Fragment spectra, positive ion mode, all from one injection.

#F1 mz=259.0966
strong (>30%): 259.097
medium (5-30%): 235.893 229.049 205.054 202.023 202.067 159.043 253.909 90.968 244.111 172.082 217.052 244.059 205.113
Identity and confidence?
The ion is C15H15O4+. This scan alone may not settle the call. tR 742 s.

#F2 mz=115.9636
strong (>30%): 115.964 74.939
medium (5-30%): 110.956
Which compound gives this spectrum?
Likely inorganic or metal-containing ion. This scan alone may not settle the call. tR 742 s.

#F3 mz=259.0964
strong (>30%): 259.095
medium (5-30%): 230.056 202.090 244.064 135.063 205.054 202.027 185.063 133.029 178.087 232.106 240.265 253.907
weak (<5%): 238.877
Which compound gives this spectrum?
Tentative composition C15H15O4+. tR 743 s.

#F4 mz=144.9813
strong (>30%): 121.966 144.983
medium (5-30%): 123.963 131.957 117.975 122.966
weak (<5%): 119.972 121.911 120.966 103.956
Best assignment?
Likely inorganic or metal-containing ion. tR 744 s.

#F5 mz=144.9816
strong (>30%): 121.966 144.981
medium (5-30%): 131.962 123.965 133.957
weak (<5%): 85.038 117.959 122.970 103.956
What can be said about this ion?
Likely inorganic or metal-containing ion. tR 745 s.

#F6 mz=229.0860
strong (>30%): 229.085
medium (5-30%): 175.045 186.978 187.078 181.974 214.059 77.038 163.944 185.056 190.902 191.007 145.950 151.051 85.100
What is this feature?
Tentative composition C14H13O3+. This scan alone may not settle the call. tR 752 s.

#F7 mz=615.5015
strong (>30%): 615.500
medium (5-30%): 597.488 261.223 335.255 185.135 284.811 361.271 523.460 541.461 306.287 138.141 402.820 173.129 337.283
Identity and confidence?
The ion is C39H67O5+. This scan alone may not settle the call. tR 754 s.

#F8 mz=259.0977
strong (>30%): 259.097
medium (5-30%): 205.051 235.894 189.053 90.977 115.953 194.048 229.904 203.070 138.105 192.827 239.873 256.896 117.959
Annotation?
The ion is C15H15O4+. This scan alone may not settle the call. tR 754 s.

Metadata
Organism: Citrus sinensis
Instrument: maXis 4G
Study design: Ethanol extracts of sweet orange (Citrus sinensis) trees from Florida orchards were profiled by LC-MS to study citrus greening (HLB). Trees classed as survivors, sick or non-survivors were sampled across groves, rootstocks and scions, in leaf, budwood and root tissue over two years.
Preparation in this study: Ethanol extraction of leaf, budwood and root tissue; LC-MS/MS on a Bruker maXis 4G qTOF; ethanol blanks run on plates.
Run details: setting: orchard grove; disease rating: 1.5; genotype: rootstock Sour Orange; health: Survivor; extract: ethanol; material: Leaf; strain: Parson Brown scion
Title: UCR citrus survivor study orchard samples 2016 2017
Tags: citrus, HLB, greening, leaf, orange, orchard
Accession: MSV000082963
